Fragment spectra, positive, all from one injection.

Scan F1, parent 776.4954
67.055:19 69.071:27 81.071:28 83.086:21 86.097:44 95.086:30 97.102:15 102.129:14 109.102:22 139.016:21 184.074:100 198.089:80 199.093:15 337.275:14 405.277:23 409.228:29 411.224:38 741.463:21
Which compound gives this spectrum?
Ion formula probably C42H76KNO7P+. Retention 13.0 min.
Assigned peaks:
- 67.055 = C5H7+
- 69.071 = C5H9+
- 81.071 = C6H9+
- 83.086 = C6H11+
- 86.097 = C5H12N+
- 95.086 = C7H11+
- 97.102 = C7H13+
- 102.129 = C6H16N+
- 109.102 = C8H13+
- 337.275 = C21H37O3+
- 741.463 = C42H71KO6P+ (loss of H2O + NH3)

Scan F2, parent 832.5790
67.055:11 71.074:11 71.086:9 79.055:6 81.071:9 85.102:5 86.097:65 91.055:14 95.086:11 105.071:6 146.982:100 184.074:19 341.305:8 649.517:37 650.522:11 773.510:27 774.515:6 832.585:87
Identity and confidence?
Ion formula probably C46H84NNaO8P+. Class: Glycerophospholipids. Estimated probability 0.85. Retention 13.0 min.
Assigned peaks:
- 67.055 = C5H7+
- 71.086 = C5H11+
- 79.055 = C6H7+
- 81.071 = C6H9+
- 85.102 = C6H13+
- 86.097 = C5H12N+
- 91.055 = C7H7+
- 95.086 = C7H11+
- 105.071 = C8H9+
- 146.982 = C2H5NaO4P+
- 341.305 = C21H41O3+
- 773.510 = C43H75NaO8P+ (loss of C3H9N)
- 832.585 = precursor

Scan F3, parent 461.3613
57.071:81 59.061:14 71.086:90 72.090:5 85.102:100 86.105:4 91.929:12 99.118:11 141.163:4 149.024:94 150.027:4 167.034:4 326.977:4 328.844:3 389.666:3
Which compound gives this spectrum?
[M+H]+ of C29H48O4; a weak lead is CC(C)CCCCCCCCOC(=O)c1ccccc1C(=O)OCCCCCCCC(C)C or something close to it. Class: Benzene and substituted derivatives. Estimated probability 0.51. Retention 13.0 min.
Assigned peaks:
- 57.071 = C4H9+
- 71.086 = C5H11+
- 85.102 = C6H13+
- 99.118 = C7H15+
- 149.024 = C8H5O3+
- 167.034 = C8H7O4+
Ranked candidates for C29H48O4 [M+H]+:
- CC(C)CCCCCCCCOC(=O)c1ccccc1C(=O)OCCCCCCCC(C)C: 0.11
- 1-O-decyl 2-O-undecyl benzene-1,2-dicarboxylate, CCCCCCCCCCCOC(=O)c1ccccc1C(=O)OCCCCCCCCCC: 0.08
- CC(C)CCCCCCCCCCOC(=O)c1ccccc1C(=O)OCCCCCC(C)C: 0.05
- 1-O-decyl 2-O-(9-methyldecyl) benzene-1,2-dicarboxylate, CCCCCCCCCCOC(=O)c1ccccc1C(=O)OCCCCCCCCC(C)C: 0.04
- 2-O-(8-methylnonyl) 1-O-undecyl benzene-1,2-dicarboxylate, CCCCCCCCCCCOC(=O)c1ccccc1C(=O)OCCCCCCCC(C)C: 0.03
- something else: 0.69

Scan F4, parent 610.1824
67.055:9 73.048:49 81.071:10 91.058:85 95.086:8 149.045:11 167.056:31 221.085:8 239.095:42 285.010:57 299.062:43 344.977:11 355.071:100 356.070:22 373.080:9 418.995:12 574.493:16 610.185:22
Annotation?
Reads as siloxane background ion. Estimated probability 0.95. Retention 13.0 min.

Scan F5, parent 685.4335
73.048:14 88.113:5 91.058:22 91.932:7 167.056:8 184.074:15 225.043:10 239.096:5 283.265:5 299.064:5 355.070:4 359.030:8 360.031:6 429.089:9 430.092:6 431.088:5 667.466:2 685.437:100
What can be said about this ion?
Reads as siloxane background ion. Estimated probability 0.95. Retention 13.1 min.

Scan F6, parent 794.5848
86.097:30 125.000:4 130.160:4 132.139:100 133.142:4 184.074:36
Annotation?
Low-mass fragments fit 132.139 C7H18NO+, 86.097 C5H12N+. Retention 13.1 min.

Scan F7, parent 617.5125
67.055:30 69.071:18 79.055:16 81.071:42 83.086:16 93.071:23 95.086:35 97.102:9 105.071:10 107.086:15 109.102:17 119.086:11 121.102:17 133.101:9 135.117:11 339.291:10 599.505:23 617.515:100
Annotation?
Ion formula probably C39H69O5+. Estimated probability 0.70. Retention 13.1 min.
Assigned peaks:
- 67.055 = C5H7+
- 69.071 = C5H9+
- 79.055 = C6H7+
- 81.071 = C6H9+
- 83.086 = C6H11+
- 93.071 = C7H9+
- 95.086 = C7H11+
- 97.102 = C7H13+
- 105.071 = C8H9+
- 107.086 = C8H11+
- 109.102 = C8H13+
- 119.086 = C9H11+
- 121.102 = C9H13+
- 133.101 = C10H13+
- 135.117 = C10H15+
- 339.291 = C21H39O3+
- 599.505 = C39H67O4+ (loss of H2O)
- 617.515 = precursor

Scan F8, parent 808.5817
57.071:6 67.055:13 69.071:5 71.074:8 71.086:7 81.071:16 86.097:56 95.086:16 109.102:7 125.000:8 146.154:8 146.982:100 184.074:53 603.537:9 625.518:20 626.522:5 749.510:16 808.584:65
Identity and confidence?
Ion formula probably C44H84NNaO8P+. Class: Glycerophospholipids. Estimated probability 0.77. Retention 13.2 min.
Assigned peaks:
- 57.071 = C4H9+
- 67.055 = C5H7+
- 69.071 = C5H9+
- 71.086 = C5H11+
- 81.071 = C6H9+
- 86.097 = C5H12N+
- 95.086 = C7H11+
- 109.102 = C8H13+
- 146.154 = C8H20NO+
- 146.982 = C2H5NaO4P+
- 749.510 = C41H75NaO8P+ (loss of C3H9N)
- 808.584 = precursor

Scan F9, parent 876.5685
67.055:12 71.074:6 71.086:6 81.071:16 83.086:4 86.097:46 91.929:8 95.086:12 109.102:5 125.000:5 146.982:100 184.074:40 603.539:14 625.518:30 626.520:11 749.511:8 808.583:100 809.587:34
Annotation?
Low-mass fragments fit 95.086 C7H11+, 86.097 C5H12N+, 81.071 C6H9+, 71.086 C5H11+, 67.055 C5H7+. Retention 13.2 min.

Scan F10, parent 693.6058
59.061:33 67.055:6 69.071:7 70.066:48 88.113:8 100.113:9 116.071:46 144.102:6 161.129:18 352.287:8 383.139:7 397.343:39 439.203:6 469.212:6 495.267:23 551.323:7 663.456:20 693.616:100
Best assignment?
Low-mass fragments fit 116.071 C5H10NO2+, 100.113 C6H14N+, 88.113 C5H14N+, 70.066 C4H8N+, 69.071 C5H9+, 67.055 C5H7+, 59.061 C2H7N2+. Retention 13.2 min.

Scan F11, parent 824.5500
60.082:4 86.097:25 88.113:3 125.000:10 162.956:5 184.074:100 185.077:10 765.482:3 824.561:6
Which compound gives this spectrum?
Ion formula probably C45H79NO10P+. Retention 13.2 min.
Assigned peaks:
- 60.082 = C3H10N+
- 86.097 = C5H12N+
- 125.000 = C2H6O4P+

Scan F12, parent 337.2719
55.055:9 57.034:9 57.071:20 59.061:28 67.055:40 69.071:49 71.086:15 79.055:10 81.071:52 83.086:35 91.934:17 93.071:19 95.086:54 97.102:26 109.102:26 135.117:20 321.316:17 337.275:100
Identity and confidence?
A weak lead: MG 18:2, C21H38O4, [M+H-H2O]+. Estimated probability 0.63. Retention 13.2 min.
Assigned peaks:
- 55.055 = C4H7+
- 57.034 = C3H5O+
- 57.071 = C4H9+
- 67.055 = C5H7+
- 69.071 = C5H9+
- 71.086 = C5H11+
- 79.055 = C6H7+
- 81.071 = C6H9+
- 83.086 = C6H11+
- 93.071 = C7H9+
- 95.086 = C7H11+
- 97.102 = C7H13+
- 109.102 = C8H13+
- 135.117 = C10H15+
- 337.275 = precursor

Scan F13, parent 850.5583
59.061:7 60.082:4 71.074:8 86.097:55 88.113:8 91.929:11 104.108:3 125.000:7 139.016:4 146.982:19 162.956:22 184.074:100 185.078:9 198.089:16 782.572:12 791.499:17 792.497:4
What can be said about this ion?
Low-mass fragments fit 88.113 C5H14N+, 86.097 C5H12N+, 59.061 C2H7N2+. Retention 13.2 min.

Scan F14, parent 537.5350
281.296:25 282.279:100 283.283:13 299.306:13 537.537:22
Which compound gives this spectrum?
[M+H]+ of C34H68N2O2; a weak lead is N-[2-(hexadecanoylamino)ethyl]hexadecanamide, CCCCCCCCCCCCCCCC(=O)NCCNC(=O)CCCCCCCCCCCCCCC or something close to it. Class: Fatty Acyls. Estimated probability 0.68. Retention 13.2 min.
Assigned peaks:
- 281.296 = C18H37N2+
- 282.279 = C18H36NO+
- 299.306 = C18H39N2O+
- 537.537 = precursor
Ranked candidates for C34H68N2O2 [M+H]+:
- N-[2-(hexadecanoylamino)ethyl]hexadecanamide, CCCCCCCCCCCCCCCC(=O)NCCNC(=O)CCCCCCCCCCCCCCC: 0.68
- something else: 0.32

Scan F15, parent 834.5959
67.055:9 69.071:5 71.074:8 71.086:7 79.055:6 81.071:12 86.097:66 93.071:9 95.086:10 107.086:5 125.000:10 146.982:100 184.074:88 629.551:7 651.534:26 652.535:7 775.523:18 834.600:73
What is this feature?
C46H86NNaO8P+; most likely C46H86NO8P as [M+Na]+. No structure assigned. Class: Glycerophospholipids. Estimated probability 0.84. Retention 13.2 min.
Assigned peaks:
- 67.055 = C5H7+
- 69.071 = C5H9+
- 71.086 = C5H11+
- 79.055 = C6H7+
- 81.071 = C6H9+
- 86.097 = C5H12N+
- 93.071 = C7H9+
- 95.086 = C7H11+
- 107.086 = C8H11+
- 146.982 = C2H5NaO4P+
- 775.523 = C43H77NaO8P+ (loss of C3H9N)
- 834.600 = precursor

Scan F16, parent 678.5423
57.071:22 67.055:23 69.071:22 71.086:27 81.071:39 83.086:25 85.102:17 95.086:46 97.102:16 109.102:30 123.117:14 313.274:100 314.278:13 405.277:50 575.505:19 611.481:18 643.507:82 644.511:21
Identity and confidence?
Ion formula probably C41H74NO6+. Retention 13.3 min.

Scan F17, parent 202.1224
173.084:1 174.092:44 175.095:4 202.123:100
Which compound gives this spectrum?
[M+H]+ of C13H15NO; best candidate, uncertain: 6-ethoxy-2,4-dimethylquinoline, CCOc1ccc2nc(C)cc(C)c2c1. Estimated probability 0.66. Retention 13.3 min.
Assigned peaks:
- 174.092 = C11H12NO+ (loss of C2H4)
- 202.123 = precursor
Ranked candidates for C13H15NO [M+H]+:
- 6-ethoxy-2,4-dimethylquinoline, CCOc1ccc2nc(C)cc(C)c2c1: 0.66
- something else: 0.34

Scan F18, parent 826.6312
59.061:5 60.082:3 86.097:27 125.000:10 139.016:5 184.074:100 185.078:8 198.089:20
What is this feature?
Ion formula probably C47H89NO8P+. Class: Glycerophospholipids. Estimated probability 0.87. Retention 13.3 min.
Assigned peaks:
- 86.097 = C5H12N+
- 125.000 = C2H6O4P+
- 139.016 = C3H8O4P+
- 198.089 = C6H17NO4P+

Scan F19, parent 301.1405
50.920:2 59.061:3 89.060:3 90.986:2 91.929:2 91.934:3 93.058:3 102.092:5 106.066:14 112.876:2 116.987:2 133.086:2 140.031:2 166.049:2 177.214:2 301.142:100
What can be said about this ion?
Low-mass fragments fit 106.066 C7H8N+, 89.060 C4H9O2+, 59.061 C2H7N2+. Retention 13.3 min.

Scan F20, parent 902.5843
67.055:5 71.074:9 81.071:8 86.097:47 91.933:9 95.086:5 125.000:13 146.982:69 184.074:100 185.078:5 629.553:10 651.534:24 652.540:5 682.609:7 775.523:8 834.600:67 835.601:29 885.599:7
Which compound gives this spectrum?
Ion formula probably C49H86NNaO10P+. Another ion of the same compound would help confirm this. Estimated probability 0.87. Retention 13.3 min.
Assigned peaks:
- 67.055 = C5H7+
- 81.071 = C6H9+
- 86.097 = C5H12N+
- 95.086 = C7H11+
- 146.982 = C2H5NaO4P+

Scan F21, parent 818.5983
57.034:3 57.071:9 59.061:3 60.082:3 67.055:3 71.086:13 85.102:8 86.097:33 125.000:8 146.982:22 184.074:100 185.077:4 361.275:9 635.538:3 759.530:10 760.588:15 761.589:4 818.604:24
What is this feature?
A weak lead: PC 36:2;O2, C44H84NO10P, [M+H]+. Estimated probability 0.60. Retention 13.4 min.
Assigned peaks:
- 57.071 = C4H9+
- 71.086 = C5H11+
- 85.102 = C6H13+
- 86.097 = C5H12N+
- 125.000 = C2H6O4P+
- 361.275 = C23H37O3+
- 760.588 = C42H83NO8P+ (loss of C2H2O2)
- 818.604 = precursor

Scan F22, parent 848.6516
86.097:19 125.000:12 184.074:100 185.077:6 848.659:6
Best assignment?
C50H91NO7P+; most likely C50H90NO7P as [M+H]+. No structure assigned. Estimated probability 0.88. Retention 13.4 min.
Assigned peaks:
- 86.097 = C5H12N+
- 125.000 = C2H6O4P+
- 848.659 = precursor

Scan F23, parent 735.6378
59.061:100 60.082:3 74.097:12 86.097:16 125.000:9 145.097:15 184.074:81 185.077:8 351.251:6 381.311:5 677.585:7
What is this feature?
Low-mass fragments fit 86.097 C5H12N+, 74.097 C4H12N+, 59.061 C2H7N2+. Retention 13.4 min.

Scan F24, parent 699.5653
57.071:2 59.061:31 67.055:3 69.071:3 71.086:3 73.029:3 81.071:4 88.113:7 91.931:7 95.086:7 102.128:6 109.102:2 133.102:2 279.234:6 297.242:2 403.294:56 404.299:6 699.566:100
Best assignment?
[M+Na]+ of C41H76N2O5; a weak lead is CCCCCCCC=CC(CCCCCCC(=O)NC(CCCN)C(=O)O)OC(=O)CCCCCCCC=CCCCCCCCCC or something close to it. Class: Fatty Acyls. Estimated probability 0.51. Retention 13.4 min.
Assigned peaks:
- 59.061 = C2H7N2+
- 67.055 = C5H7+
- 69.071 = C5H9+
- 71.086 = C5H11+
- 73.029 = C3H5O2+
- 81.071 = C6H9+
- 88.113 = C5H14N+
- 95.086 = C7H11+
- 102.128 = C6H16N+
- 109.102 = C8H13+
- 279.234 = C18H31O2+
- 403.294 = C22H40N2NaO3+
- 699.566 = precursor
Ranked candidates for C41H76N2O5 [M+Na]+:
- CCCCCCCC=CC(CCCCCCC(=O)NC(CCCN)C(=O)O)OC(=O)CCCCCCCC=CCCCCCCCCC: 0.33
- something else: 0.67

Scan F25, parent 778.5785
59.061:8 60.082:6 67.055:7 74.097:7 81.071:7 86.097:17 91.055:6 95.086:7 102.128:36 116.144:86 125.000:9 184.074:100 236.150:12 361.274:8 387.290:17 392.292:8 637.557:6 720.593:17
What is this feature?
Ion formula probably C45H81NO7P+. Class: Glycerophospholipids. This scan alone may not settle the call. Estimated probability 0.77. Retention 13.4 min.
Assigned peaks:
- 60.082 = C3H10N+
- 67.055 = C5H7+
- 74.097 = C4H12N+
- 81.071 = C6H9+
- 86.097 = C5H12N+
- 91.055 = C7H7+
- 95.086 = C7H11+
- 102.128 = C6H16N+
- 116.144 = C7H18N+
- 125.000 = C2H6O4P+
- 361.274 = C23H37O3+
- 387.290 = C25H39O3+
- 392.292 = C20H43NO4P+

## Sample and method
Sample origin: Homo sapiens
Instrument: Q-Exactive
Preparation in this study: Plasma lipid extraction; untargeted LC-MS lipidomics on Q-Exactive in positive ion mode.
Material: plasma
Clinical group: normal control
Method: positive mode LC-MS, Q-Exactive
Data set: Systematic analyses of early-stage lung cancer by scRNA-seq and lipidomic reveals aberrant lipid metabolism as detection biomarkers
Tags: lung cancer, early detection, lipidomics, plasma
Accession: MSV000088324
